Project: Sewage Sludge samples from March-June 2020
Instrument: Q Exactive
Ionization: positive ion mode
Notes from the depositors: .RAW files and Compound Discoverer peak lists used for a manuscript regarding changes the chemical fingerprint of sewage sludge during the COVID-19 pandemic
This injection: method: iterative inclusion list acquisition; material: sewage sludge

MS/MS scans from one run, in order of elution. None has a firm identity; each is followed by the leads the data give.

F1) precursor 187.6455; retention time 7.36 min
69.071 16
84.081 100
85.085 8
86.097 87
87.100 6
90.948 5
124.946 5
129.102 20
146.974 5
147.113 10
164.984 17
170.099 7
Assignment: Formula: undetermined. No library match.

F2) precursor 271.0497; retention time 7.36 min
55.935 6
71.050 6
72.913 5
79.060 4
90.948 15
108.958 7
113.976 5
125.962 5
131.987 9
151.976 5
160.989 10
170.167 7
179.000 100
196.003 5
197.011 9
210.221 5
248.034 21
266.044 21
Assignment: Probably not a sample metabolite as such: iron adduct ion, FeC10H17NO4+. Confidence 0.86.

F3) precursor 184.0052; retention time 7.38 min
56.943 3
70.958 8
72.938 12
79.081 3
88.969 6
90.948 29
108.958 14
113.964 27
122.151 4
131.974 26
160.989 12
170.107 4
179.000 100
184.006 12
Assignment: Reads as inorganic or metal-containing ion. Confidence 0.80.

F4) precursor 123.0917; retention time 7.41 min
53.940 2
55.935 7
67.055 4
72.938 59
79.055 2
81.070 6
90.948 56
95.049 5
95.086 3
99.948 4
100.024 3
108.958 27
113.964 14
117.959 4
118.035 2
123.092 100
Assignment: Best ion formula, uncertain: C7H11N2+. This spectrum alone may not be enough to confirm it. Much of the strong signal is not assigned to this ion.

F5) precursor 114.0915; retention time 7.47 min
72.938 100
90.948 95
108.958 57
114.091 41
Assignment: Best ion formula, uncertain: C6H12NO+. Much of the strong signal is not assigned to this ion.

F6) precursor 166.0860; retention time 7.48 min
57.034 9 C3H5O+ loss of C6H7NO
80.076 5
92.110 6
110.060 74 C6H8NO+ loss of C3H4O
120.081 26 C8H10N+ loss of CH2O2
142.967 12
166.086 100 precursor
Assignment: Tentatively parapropamol, CCC(=O)Nc1ccc(O)cc1 (C9H11NO2, [M+H]+). Confidence 0.62.
Candidates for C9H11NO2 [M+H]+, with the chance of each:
  0.62 parapropamol, CCC(=O)Nc1ccc(O)cc1
  0.38 none of these

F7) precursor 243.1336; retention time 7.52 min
57.071 6 C4H9+ loss of C7H10N2O4
84.045 41 C4H6NO+ loss of C7H13NO3
86.097 100 C5H12N+ loss of C6H7NO4
129.066 8 C5H9N2O2+ loss of C6H10O2
143.987 6
149.122 6
156.026 7
170.096 9
170.165 13
197.128 71 C10H17N2O2+ loss of CH2O2
210.236 7
225.123 48 C11H17N2O3+ loss of H2O
Assignment: C11H19N2O4+; most likely C11H18N2O4 as [M+H]+. No structure assigned. Confidence 0.82.
Candidates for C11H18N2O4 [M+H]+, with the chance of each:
  0.04 3-(5-butan-2-yl-3,6-dioxopiperazin-2-yl)propanoic acid, CCC(C)C1NC(=O)C(CCC(=O)O)NC1=O
  0.04 PyroglutamylIsoleucine, CCC(C)C(NC(=O)C1CCC(=O)N1)C(=O)O
  0.04 Pyroglutamylleucine, CC(C)CC(NC(=O)C1CCC(=O)N1)C(=O)O
  0.88 none of these

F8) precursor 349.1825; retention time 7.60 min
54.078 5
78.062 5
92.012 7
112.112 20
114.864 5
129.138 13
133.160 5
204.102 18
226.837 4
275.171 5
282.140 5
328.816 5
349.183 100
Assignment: Composition C14H30NaO8+; not identified further. Another ion of the same compound would help confirm this.

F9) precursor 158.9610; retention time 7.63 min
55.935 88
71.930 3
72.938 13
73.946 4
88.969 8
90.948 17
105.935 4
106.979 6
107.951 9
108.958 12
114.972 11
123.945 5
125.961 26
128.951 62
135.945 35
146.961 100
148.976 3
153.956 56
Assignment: Reads as inorganic or metal-containing ion. Confidence 0.80.

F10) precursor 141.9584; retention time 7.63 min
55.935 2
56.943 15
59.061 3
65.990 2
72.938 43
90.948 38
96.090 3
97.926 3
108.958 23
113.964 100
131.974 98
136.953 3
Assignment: Reads as inorganic or metal-containing ion. Confidence 0.80.

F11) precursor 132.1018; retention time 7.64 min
60.077 3
62.930 5
69.070 4
72.081 5 C4H10N+ loss of C2H4O2
85.029 4
86.097 100 C5H12N+ loss of CH2O2
90.904 47
90.948 4
99.003 4
108.914 9
113.964 6
121.966 6
122.019 7
125.961 4
126.924 8
Assignment: [M+H]+ of C6H13NO2; a weak lead is Leucine, CC(C)CC(N)C(=O)O or something close to it. Confidence 0.56.
Candidates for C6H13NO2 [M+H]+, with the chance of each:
  0.56 Leucine, CC(C)CC(N)C(=O)O
  0.10 Isoleucine, CCC(C)C(N)C(=O)O
  0.34 none of these

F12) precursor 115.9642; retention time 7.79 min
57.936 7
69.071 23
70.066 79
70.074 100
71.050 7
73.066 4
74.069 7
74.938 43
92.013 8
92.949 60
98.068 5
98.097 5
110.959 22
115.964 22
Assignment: Reads as inorganic or metal-containing ion. A better scan would help confirm this. Confidence 0.78.

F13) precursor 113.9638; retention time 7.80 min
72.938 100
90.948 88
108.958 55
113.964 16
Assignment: Probably not a sample metabolite as such: iron adduct ion, FeC2H4NO+. Confidence 0.97.

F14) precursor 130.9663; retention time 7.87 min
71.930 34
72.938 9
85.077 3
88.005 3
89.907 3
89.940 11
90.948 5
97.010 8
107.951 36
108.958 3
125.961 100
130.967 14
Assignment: Reads as inorganic or metal-containing ion. Confidence 0.80.

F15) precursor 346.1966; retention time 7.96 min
55.055 5 C4H7+
58.058 5
72.081 100 C4H10N+
86.097 16 C5H12N+
132.102 15 C6H14NO2+
141.102 7 C7H13N2O+
169.097 10 C8H13N2O2+ loss of C7H15NO4
170.108 8
170.173 7
187.107 22 C8H15N2O3+ loss of C7H13NO3
201.123 11 C9H17N2O3+ loss of C6H11NO3
215.102 32
247.129 22 C10H19N2O5+ loss of C5H9NO
306.180 7
Assignment: [M+H]+ of C15H27N3O6; a weak lead is Val-Asp-Ile, CCC(C)C(NC(=O)C(CC(=O)O)NC(=O)C(N)C(C)C)C(=O)O or something close to it. Confidence 0.52.
Candidates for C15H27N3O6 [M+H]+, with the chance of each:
  0.15 Val-Asp-Ile, CCC(C)C(NC(=O)C(CC(=O)O)NC(=O)C(N)C(C)C)C(=O)O
  0.06 Val-Asp-Leu, CC(C)CC(NC(=O)C(CC(=O)O)NC(=O)C(N)C(C)C)C(=O)O
  0.79 none of these
